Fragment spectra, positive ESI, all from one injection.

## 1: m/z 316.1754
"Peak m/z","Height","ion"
"64.0183","43","C4H2N+"
"65.0500","49",""
"82.9315","52",""
"102.0915","92","C5H12NO+"
"111.0441","100","C6H7O2+"
"183.2085","50",""
"197.0065","60",""
"216.1230","59","C10H18NO4+"
Best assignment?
Ion formula probably C15H26NO6+. A better scan would help confirm this. Estimated probability 0.77. The spectrum may be mixed. Observed at 2.4 min. CE 30.

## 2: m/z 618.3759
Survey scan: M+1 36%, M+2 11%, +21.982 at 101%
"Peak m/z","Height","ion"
"184.0731","100","C5H15NO4P+"
Identity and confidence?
Ion formula probably C31H57NO9P+. Observed at 2.4 min. CE 30.

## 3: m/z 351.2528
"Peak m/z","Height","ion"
"98.8538","54",""
"121.1009","58","C9H13+"
"123.0803","86","C8H11O+"
"123.1159","51","C9H15+"
"137.1320","92","C10H17+"
"183.1382","78","C11H19O2+"
"285.9552","45",""
"334.3092","100",""
What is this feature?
Ion formula probably C21H35O4+. Estimated probability 0.74. The spectrum may be mixed. Observed at 2.4 min. CE 30.
Candidates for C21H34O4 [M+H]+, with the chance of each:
- 0.11 CC1CCC(C(C)C)C2(C1)OCCC(CC1CC=CC(CC=O)O1)O2
- 0.04 COCC1(O)CCC2C1=CC1(C)CCC(C(C)C)=C1C(O)C(O)C2C
- 0.85 something else

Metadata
Organism or sample type: Caenorhabditis elegans
MS platform: Thermo Orbitrap ID-X Tribrid
Study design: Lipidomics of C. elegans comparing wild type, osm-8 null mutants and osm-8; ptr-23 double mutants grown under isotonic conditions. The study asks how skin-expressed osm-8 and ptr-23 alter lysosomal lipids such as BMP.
Medium: NGM plates with OP50, 51 mM NaCl
Material: whole worms (day 1 adults)
Time: day 1 adult
Genotype: wild type
Method: positive mode lipidomics, C18
Study: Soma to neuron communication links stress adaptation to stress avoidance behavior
